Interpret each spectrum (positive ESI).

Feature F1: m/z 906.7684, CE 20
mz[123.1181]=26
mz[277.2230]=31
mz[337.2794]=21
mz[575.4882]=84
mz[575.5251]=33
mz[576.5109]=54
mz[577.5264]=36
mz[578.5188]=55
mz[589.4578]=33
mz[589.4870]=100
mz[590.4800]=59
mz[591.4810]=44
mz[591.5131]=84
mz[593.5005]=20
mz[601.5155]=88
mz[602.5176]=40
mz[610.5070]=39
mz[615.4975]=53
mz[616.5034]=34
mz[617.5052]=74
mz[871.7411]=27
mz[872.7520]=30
Ion formula C55H104NO8+; adduct and structure open. Class: Glycerolipids. A better scan would help confirm this. Confidence 0.93. Elutes at 388 s.
Peak formulas, by exact mass: 123.1181 C9H15+ | 575.4882 C33H67O7+ | 575.5251 C34H71O6+ | 576.5109 C37H68O4+• | 578.5188 C36H68NO4+ | 589.4870 C37H65O5+ | 590.4800 C36H64NO5+ | 591.4810 C33H67O8+ | 593.5005 C33H69O8+ | 601.5155 C39H69O4+ | 610.5070 C36H68NO6+ | 616.5034 C39H68O5+• | 617.5052 C38H67NO5+• | 871.7411 C55H99O7+ | 872.7520 C55H100O7+•

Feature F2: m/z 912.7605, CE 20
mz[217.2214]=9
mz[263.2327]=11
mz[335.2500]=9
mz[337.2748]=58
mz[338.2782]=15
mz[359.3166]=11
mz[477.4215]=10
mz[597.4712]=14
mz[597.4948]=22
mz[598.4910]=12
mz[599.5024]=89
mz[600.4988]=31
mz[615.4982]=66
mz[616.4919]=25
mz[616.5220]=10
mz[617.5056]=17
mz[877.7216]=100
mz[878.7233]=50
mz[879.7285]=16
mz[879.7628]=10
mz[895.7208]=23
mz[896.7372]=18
Ion formula C57H102NO7+; adduct and structure open. A better scan would help confirm this. Confidence 0.95. Elutes at 385 s.
Peak formulas, by exact mass: 337.2748 C21H37O3+ | 359.3166 C21H43O4+ | 597.4712 C35H65O7+ | 598.4910 C39H66O4+• | 599.5024 C39H67O4+ | 600.4988 C38H66NO4+ | 615.4982 C39H67O5+ | 616.4919 C38H66NO5+ | 617.5056 C38H67NO5+• | 877.7216 C57H97O6+ | 878.7233 C56H96NO6+ | 896.7372 C56H98NO7+

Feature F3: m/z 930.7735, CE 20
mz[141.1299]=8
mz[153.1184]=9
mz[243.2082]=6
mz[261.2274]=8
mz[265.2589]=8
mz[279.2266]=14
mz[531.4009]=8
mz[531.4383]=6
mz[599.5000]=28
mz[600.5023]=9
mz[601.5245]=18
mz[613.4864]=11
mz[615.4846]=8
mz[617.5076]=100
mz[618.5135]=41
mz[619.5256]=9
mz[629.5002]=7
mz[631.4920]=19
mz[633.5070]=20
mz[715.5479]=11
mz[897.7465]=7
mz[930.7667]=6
Best ion formula, uncertain: C57H104NO8+. Confidence 0.74. Elutes at 386 s.
Peak formulas, by exact mass: 531.4009 C33H55O5+ | 531.4383 C34H59O4+ | 599.5000 C39H67O4+ | 613.4864 C39H65O5+ | 615.4846 C35H67O8+ | 619.5256 C39H71O5+ | 629.5002 C36H69O8+ | 631.4920 C39H67O6+ | 633.5070 C39H69O6+ | 715.5479 C44H75O7+ | 930.7667 C57H104NO8+ (precursor)

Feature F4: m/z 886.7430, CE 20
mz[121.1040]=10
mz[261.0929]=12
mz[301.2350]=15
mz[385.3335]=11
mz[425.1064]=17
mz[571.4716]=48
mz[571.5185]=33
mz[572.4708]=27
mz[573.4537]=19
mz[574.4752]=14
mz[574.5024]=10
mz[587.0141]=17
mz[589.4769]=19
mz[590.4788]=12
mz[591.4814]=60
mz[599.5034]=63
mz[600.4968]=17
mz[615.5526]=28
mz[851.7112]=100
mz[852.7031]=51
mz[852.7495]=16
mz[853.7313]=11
Best ion formula, uncertain: C55H100NO7+. A better scan would help confirm this. Confidence 0.72. Elutes at 386 s.
Peak formulas, by exact mass: 261.0929 C18H13O2+ | 571.4716 C37H63O4+ | 572.4708 C36H62NO4+ | 573.4537 C36H61O5+ | 574.5024 C33H68NO6+ | 590.4788 C36H64NO5+ | 591.4814 C36H65NO5+• | 599.5034 C39H67O4+ | 600.4968 C38H66NO4+ | 615.5526 C37H75O6+ | 851.7112 C55H95O6+ | 852.7031 C54H94NO6+

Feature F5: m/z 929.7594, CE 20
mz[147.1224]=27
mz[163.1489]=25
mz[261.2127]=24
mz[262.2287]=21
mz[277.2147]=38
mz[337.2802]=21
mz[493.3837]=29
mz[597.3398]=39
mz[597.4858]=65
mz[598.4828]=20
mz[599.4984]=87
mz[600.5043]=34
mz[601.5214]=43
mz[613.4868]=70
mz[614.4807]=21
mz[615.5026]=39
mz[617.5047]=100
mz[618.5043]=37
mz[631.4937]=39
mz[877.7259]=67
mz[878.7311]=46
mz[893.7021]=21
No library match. Formula: undetermined. By mass alone: 163.1489 C12H19+. Elutes at 389 s.

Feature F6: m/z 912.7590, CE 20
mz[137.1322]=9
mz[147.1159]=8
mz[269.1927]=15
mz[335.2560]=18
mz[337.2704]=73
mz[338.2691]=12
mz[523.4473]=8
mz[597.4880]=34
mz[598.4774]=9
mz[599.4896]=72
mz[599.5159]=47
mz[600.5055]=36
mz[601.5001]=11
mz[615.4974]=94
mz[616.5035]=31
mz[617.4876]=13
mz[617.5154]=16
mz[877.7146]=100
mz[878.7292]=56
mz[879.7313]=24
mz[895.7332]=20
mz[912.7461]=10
Ion formula C57H102NO7+; adduct and structure open. A better scan would help confirm this. Confidence 0.95. Elutes at 386 s.
Peak formulas, by exact mass: 137.1322 C10H17+ | 147.1159 C11H15+ | 335.2560 C21H35O3+ | 338.2691 C20H36NO3+ | 523.4473 C36H59O2+ | 597.4880 C39H65O4+ | 599.4896 C35H67O7+ | 601.5001 C35H69O7+ | 615.4974 C39H67O5+ | 617.5154 C39H69O5+ | 878.7292 C56H96NO6+ | 895.7332 C57H99O7+

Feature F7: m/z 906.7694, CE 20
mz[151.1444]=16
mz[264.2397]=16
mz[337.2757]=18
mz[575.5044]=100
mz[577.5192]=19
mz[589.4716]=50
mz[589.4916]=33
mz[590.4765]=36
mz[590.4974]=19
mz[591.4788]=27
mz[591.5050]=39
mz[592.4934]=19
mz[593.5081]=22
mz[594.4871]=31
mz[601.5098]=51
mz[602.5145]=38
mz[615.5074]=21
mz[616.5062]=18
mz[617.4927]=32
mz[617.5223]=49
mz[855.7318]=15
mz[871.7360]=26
Best ion formula, uncertain: C55H104NO8+. A better scan would help confirm this. Confidence 0.76. Elutes at 389 s.
Peak formulas, by exact mass: 337.2757 C21H37O3+ | 575.5044 C37H67O4+ | 577.5192 C37H69O4+ | 590.4765 C36H64NO5+ | 590.4974 C33H68NO7+ | 591.4788 C33H67O8+ | 592.4934 C36H66NO5+ | 594.4871 C36H66O6+• | 601.5098 C38H67NO4+• | 602.5145 C38H68NO4+ | 616.5062 C39H68O5+• | 855.7318 C54H97NO6+• | 871.7360 C55H99O7+

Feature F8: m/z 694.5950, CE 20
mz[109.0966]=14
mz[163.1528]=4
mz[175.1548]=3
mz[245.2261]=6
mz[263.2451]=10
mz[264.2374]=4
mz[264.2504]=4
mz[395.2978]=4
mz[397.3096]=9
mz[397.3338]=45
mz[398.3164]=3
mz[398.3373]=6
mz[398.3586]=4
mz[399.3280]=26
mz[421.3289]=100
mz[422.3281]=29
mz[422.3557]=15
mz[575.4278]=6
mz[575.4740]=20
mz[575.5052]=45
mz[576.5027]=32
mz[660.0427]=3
Best ion formula, uncertain: C42H80NO6+. Confidence 0.85. Elutes at 386 s.
Peak formulas, by exact mass: 245.2261 C18H29+ | 397.3338 C24H45O4+ | 421.3289 C26H45O4+ | 422.3281 C25H44NO4+ | 575.5052 C37H67O4+ | 576.5027 C36H66NO4+

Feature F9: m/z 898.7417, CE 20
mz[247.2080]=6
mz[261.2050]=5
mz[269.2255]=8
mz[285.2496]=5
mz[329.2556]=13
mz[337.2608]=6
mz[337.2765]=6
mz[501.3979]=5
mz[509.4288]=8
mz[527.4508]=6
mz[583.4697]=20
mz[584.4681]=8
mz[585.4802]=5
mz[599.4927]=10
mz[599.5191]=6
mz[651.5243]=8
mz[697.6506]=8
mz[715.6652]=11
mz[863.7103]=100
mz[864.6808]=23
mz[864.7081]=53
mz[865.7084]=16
Ion formula C56H100NO7+; adduct and structure open. A better scan would help confirm this. Confidence 0.95. Elutes at 389 s.
Peak formulas, by exact mass: 261.2050 C14H29O4+ | 269.2255 C20H29+ | 583.4697 C38H63O4+ | 584.4681 C37H62NO4+ | 697.6506 C47H85O3+ | 715.6652 C47H87O4+ | 863.7103 C56H95O6+ | 864.7081 C55H94NO6+

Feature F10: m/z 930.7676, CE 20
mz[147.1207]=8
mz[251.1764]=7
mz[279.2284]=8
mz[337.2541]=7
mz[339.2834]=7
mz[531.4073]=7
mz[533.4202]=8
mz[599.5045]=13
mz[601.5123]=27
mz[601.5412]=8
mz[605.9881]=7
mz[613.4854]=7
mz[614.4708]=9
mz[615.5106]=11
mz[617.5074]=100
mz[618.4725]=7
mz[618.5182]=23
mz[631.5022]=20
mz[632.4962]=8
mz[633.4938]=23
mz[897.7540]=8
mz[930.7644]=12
Best ion formula, uncertain: C57H104NO8+. A better scan would help confirm this. Elutes at 387 s.

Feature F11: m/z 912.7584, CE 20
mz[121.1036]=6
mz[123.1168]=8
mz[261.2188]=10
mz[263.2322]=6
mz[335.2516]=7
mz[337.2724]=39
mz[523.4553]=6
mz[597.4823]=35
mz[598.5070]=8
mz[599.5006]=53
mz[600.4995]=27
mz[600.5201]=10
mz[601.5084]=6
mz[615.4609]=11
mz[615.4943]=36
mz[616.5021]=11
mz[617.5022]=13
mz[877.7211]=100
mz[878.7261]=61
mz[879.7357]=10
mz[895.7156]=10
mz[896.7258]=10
Ion formula C57H102NO7+; adduct and structure open. Confidence 0.97. Elutes at 389 s.
Peak formulas, by exact mass: 123.1168 C9H15+ | 337.2724 C21H37O3+ | 598.5070 C35H68NO6+ | 599.5006 C39H67O4+ | 600.4995 C38H66NO4+ | 600.5201 C35H70NO6+ | 615.4609 C38H63O6+ | 615.4943 C39H67O5+ | 616.5021 C39H68O5+• | 617.5022 C38H67NO5+• | 878.7261 C56H96NO6+ | 879.7357 C56H97NO6+•

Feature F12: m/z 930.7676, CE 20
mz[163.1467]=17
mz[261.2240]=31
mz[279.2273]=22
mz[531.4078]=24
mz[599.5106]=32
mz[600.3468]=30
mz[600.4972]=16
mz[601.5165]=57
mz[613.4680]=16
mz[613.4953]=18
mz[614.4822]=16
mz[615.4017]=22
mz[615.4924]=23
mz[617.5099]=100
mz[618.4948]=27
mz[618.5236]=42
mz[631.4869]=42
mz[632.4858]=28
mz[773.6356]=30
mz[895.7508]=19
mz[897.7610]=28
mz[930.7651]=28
Best ion formula, uncertain: C57H104NO8+. A better scan would help confirm this. Confidence 0.72. Elutes at 388 s.
Peak formulas, by exact mass: 531.4078 C33H55O5+ | 600.4972 C38H66NO4+ | 601.5165 C39H69O4+ | 613.4680 C35H65O8+ | 614.4822 C38H64NO5+ | 617.5099 C39H69O5+ | 618.4948 C34H68NO8+ | 618.5236 C39H70O5+• | 632.4858 C38H66NO6+ | 930.7651 C57H104NO8+ (precursor)

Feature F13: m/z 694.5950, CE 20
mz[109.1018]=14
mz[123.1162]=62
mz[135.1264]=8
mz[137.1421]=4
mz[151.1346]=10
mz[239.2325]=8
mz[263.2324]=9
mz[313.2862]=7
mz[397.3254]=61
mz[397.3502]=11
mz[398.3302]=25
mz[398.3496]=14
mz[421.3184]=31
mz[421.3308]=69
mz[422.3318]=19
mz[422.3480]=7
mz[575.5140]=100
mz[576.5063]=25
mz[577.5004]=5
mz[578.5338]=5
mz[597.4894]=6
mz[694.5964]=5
Best ion formula, uncertain: C42H80NO6+. Confidence 0.86. Elutes at 387 s.
Peak formulas, by exact mass: 109.1018 C8H13+ | 123.1162 C9H15+ | 421.3184 C25H43NO4+• | 421.3308 C26H45O4+ | 422.3480 C22H48NO6+ | 577.5004 C40H65O2+ | 578.5338 C40H68NO+ | 694.5964 C42H80NO6+ (precursor)

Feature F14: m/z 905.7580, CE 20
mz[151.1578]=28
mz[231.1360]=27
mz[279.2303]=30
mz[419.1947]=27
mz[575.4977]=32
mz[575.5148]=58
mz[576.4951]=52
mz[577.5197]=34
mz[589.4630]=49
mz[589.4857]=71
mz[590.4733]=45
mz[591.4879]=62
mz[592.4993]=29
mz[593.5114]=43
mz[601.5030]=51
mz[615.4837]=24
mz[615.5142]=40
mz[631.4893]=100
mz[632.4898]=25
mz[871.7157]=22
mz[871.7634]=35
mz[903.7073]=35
Best ion formula, uncertain: C55H102NO8+. What was isolated is the M+1 isotope of that ion. Confidence 0.63. Elutes at 386 s.

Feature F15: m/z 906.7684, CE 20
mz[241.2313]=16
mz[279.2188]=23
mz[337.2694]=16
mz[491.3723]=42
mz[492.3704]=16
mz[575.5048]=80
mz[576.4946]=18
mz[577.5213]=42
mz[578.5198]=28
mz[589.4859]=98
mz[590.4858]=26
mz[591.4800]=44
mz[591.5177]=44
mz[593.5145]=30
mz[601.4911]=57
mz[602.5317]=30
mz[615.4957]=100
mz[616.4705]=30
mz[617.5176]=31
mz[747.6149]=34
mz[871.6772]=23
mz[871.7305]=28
Ion formula C55H104NO8+; adduct and structure open. Class: Glycerolipids. A better scan would help confirm this. Confidence 0.93. Elutes at 387 s.
Peak formulas, by exact mass: 279.2188 C17H29NO2+• | 491.3723 C30H51O5+ | 492.3704 C29H50NO5+ | 575.5048 C37H67O4+ | 577.5213 C37H69O4+ | 589.4859 C37H65O5+ | 591.4800 C33H67O8+ | 591.5177 C34H71O7+ | 593.5145 C37H69O5+ | 602.5317 C35H72NO6+ | 617.5176 C39H69O5+ | 747.6149 C46H83O7+

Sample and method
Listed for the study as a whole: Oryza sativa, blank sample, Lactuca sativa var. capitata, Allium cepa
MS platform: Waters Xevo G2 Q-Tof
Sample: organism: Cucurbita maxima; tissue: seed
Title: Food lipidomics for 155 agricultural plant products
